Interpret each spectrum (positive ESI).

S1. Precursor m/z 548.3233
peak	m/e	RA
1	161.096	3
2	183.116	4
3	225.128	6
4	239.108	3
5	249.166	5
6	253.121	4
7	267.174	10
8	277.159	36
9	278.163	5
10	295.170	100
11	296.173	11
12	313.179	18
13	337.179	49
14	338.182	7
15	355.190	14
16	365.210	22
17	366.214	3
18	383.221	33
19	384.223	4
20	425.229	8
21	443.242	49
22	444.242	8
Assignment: Ion formula probably C30H46NO8+. This scan alone may not settle the call. Observed at 7.9 min.

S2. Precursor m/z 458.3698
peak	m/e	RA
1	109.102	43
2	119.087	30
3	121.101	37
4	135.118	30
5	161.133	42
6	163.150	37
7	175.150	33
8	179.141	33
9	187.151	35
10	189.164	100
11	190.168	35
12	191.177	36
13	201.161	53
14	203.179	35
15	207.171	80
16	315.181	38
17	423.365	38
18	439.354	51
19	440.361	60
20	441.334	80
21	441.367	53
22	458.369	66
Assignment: Ion formula C30H49O3+; adduct and structure open. The selected precursor is its M+1 isotope peak. Observed at 8.0 min.

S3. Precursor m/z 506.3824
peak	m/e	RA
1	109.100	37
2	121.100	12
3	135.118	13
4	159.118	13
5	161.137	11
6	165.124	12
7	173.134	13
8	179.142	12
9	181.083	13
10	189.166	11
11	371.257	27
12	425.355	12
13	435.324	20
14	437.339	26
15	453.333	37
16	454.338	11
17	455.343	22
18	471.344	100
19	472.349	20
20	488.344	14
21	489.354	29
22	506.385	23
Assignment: C30H52NO5+; most likely C30H48O5 as [M+NH4]+. No structure assigned. This scan alone may not settle the call. Observed at 7.9 min.
Peak formulas, by exact mass: 109.100 C8H13+; 179.142 C12H19O+; 435.324 C30H43O2+ (loss of H9NO3); 453.333 C30H45O3+ (loss of 2 H2O + NH3); 471.344 C30H47O4+ (loss of H2O + NH3); 489.354 C30H49O5+ (loss of NH3); 506.385 precursor

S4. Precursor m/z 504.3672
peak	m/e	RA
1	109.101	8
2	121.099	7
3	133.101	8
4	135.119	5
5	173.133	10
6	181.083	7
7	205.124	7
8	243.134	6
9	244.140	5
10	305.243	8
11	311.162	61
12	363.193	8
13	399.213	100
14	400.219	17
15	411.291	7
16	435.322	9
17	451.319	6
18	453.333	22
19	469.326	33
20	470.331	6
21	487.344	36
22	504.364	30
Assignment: Ion formula probably C30H50NO5+. Some main peaks are unassigned, so the spectrum may be mixed. Observed at 8.1 min.

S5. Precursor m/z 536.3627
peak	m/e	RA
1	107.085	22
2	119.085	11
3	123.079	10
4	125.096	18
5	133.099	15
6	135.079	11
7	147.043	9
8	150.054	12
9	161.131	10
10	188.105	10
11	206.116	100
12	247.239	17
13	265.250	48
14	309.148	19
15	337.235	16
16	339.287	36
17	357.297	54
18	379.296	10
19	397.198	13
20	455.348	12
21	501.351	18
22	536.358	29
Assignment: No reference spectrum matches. Formula: undetermined. Low-mass fragments fit 125.096 C8H13O+, 119.085 C9H11+, 107.085 C8H11+. Observed at 7.9 min.

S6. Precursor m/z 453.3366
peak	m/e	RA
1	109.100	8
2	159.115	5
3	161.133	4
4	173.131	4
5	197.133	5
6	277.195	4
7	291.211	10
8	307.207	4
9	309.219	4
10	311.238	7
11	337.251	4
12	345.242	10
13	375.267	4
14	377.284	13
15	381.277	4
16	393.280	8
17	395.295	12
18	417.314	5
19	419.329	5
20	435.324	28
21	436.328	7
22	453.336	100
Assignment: Ion formula probably C30H45O3+. Observed at 8.0 min.
Peak formulas, by exact mass: 109.100 C8H13+; 159.115 C12H15+; 173.131 C13H17+; 309.219 C22H29O+; 337.251 C24H33O+; 375.267 C27H35O+ (loss of C3H10O2); 377.284 C27H37O+ (loss of C3H8O2); 381.277 C26H37O2+ (loss of C4H8O); 417.314 C30H41O+ (loss of 2 H2O); 435.324 C30H43O2+ (loss of H2O); 453.336 precursor

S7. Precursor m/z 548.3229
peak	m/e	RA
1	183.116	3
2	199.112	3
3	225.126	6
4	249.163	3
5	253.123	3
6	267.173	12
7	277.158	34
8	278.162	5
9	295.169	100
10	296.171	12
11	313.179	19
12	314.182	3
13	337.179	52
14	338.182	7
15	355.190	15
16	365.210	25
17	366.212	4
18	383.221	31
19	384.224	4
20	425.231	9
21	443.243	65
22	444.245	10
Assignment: Ion formula probably C30H46NO8+. This scan alone may not settle the call. Observed at 7.8 min.

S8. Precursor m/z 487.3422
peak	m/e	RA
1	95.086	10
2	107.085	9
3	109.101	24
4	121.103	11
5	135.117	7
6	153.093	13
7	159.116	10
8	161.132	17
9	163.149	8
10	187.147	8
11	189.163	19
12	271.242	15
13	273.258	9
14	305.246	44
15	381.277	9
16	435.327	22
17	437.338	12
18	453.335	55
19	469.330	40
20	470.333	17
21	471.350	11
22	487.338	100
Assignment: Ion formula probably C30H47O5+. Observed at 8.0 min.

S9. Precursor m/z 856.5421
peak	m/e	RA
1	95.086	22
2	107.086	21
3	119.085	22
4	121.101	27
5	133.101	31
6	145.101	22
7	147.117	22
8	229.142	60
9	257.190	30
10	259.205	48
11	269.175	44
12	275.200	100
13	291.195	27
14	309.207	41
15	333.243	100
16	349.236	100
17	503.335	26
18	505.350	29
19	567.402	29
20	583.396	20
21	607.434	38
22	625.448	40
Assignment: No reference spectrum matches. Formula: undetermined. Low-mass fragments fit 147.117 C11H15+, 145.101 C11H13+, 119.085 C9H11+, 107.086 C8H11+. Observed at 8.1 min.

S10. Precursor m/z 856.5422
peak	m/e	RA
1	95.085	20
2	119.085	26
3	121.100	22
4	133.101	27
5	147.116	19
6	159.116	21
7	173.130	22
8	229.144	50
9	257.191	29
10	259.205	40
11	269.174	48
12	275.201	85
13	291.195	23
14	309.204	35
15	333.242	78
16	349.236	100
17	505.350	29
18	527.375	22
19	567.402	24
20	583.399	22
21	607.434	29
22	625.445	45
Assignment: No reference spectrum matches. Formula: undetermined. Low-mass fragments fit 159.116 C12H15+, 147.116 C11H15+, 119.085 C9H11+, 95.085 C7H11+. Observed at 8.1 min.

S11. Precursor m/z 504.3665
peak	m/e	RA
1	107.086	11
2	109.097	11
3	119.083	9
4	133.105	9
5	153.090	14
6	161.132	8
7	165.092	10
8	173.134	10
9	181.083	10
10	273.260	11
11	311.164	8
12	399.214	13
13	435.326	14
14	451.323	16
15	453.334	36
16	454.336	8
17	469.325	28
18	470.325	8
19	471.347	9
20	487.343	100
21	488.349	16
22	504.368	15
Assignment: Ion formula probably C30H50NO5+. Observed at 8.0 min.

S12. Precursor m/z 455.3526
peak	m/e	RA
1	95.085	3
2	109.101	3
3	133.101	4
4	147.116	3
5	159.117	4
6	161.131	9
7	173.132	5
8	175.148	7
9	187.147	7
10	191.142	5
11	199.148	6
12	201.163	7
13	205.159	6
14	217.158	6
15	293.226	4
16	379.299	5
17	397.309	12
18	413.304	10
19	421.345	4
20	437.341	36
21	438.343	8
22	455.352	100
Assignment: Ion formula C30H47O3+; adduct and structure open. Observed at 7.9 min.
Peak formulas, by exact mass: 95.085 C7H11+; 109.101 C8H13+; 147.116 C11H15+; 159.117 C12H15+; 173.132 C13H17+; 175.148 C13H19+; 187.147 C14H19+; 191.142 C13H19O+; 199.148 C15H19+; 201.163 C15H21+; 217.158 C15H21O+; 293.226 C22H29+; 379.299 C27H39O+ (loss of C3H8O2); 397.309 C27H41O2+ (loss of C3H6O); 413.304 C27H41O3+ (loss of C3H6); 455.352 precursor

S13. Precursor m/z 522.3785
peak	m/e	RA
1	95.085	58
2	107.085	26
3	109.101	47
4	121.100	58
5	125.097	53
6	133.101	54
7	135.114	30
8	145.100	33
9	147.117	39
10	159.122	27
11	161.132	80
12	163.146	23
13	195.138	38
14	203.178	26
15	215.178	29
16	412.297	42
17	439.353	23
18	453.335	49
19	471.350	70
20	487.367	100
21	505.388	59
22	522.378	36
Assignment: Ion formula probably C30H52NO6+. Observed at 8.0 min.

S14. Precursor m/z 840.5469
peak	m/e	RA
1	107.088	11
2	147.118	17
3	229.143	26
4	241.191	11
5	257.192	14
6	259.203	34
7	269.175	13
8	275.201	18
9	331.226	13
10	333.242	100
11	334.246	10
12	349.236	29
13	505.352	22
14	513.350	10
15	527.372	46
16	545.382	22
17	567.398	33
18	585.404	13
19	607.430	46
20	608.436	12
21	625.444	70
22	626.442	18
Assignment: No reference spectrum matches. Formula: undetermined. Observed at 7.9 min.

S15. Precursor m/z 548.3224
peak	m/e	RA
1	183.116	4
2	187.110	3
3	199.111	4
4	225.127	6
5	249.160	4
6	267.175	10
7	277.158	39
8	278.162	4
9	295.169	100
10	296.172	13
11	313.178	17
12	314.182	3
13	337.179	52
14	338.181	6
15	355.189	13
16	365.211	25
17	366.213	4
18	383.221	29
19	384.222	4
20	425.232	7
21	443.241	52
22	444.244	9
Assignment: Ion formula probably C30H46NO8+. This scan alone may not settle the call. Observed at 7.9 min.
Peak formulas, by exact mass: 225.127 C16H17O+; 277.158 C20H21O+; 295.169 C20H23O2+; 313.178 C20H25O3+; 355.189 C22H27O4+; 383.221 C24H31O4+; 443.241 C26H35O6+

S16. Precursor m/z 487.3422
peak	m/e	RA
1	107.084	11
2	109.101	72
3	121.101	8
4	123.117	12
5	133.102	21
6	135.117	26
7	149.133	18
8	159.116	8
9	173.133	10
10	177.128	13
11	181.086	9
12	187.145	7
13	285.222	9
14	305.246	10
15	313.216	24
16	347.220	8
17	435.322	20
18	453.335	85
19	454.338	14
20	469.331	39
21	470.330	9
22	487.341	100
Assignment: Ion formula C30H47O5+; adduct and structure open. Observed at 7.8 min.

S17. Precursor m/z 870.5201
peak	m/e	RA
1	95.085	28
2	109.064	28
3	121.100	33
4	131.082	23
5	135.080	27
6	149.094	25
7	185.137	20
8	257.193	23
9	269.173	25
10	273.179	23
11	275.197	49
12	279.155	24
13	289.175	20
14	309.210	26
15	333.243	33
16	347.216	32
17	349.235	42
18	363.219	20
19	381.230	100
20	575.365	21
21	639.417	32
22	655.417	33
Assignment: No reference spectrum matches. Formula: undetermined. Low-mass fragments fit 135.080 C9H11O+, 95.085 C7H11+. Observed at 7.9 min.

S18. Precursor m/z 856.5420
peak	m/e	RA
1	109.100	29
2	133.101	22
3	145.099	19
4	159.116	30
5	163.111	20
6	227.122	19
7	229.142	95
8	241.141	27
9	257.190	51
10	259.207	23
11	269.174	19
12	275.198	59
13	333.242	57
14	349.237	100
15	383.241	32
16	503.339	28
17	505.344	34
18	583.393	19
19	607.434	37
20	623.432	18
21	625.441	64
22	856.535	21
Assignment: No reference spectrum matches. Formula: undetermined. Low-mass fragments fit 163.111 C11H15O+, 159.116 C12H15+, 109.100 C8H13+. Observed at 7.9 min.

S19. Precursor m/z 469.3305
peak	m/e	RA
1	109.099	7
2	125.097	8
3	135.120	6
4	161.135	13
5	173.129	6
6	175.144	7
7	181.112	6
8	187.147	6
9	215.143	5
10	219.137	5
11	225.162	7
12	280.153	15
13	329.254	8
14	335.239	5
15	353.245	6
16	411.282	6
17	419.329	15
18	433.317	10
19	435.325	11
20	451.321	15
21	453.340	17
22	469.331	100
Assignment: Ion formula probably C30H45O4+. Observed at 7.9 min.

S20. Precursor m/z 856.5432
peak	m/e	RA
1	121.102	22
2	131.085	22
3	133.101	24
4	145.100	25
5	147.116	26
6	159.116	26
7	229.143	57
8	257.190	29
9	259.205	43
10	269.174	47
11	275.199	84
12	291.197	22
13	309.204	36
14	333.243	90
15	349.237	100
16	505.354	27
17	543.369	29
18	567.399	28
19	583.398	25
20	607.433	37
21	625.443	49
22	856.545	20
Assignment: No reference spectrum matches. Formula: undetermined. Low-mass fragments fit 159.116 C12H15+, 147.116 C11H15+, 145.100 C11H13+, 131.085 C10H11+. Observed at 8.1 min.

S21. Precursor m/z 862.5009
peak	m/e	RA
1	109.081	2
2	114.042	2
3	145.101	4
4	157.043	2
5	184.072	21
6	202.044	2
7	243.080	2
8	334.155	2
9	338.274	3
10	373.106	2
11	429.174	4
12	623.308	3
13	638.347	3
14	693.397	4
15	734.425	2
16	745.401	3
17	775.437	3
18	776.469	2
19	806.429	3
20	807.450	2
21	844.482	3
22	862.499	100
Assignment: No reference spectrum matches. Formula: undetermined. Low-mass fragments fit 145.101 C11H13+. Observed at 8.0 min.

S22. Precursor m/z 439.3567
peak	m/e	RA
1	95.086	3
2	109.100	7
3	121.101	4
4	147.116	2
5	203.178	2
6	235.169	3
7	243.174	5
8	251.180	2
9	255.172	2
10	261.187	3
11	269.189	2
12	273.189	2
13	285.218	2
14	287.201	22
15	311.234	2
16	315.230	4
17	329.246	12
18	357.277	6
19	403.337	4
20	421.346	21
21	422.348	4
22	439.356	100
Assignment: Ion formula C30H47O2+; adduct and structure open. Observed at 8.1 min.
Peak formulas, by exact mass: 95.086 C7H11+; 109.100 C8H13+; 147.116 C11H15+; 203.178 C15H23+; 243.174 C17H23O+; 255.172 C18H23O+; 269.189 C19H25O+; 311.234 C22H31O+; 315.230 C21H31O2+; 329.246 C22H33O2+; 357.277 C24H37O2+ (loss of C6H10); 421.346 C30H45O+ (loss of H2O); 439.356 precursor

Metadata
Source: Euphorbia amygdaloides
Mass spectrometer: Maxis II q-TOF
Study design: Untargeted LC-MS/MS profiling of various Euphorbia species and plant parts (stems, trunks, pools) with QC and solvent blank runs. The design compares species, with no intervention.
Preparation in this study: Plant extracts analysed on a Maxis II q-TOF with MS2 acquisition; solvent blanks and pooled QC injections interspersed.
Data set: Various plant parts
Keywords: Euphorbia, LC-MS
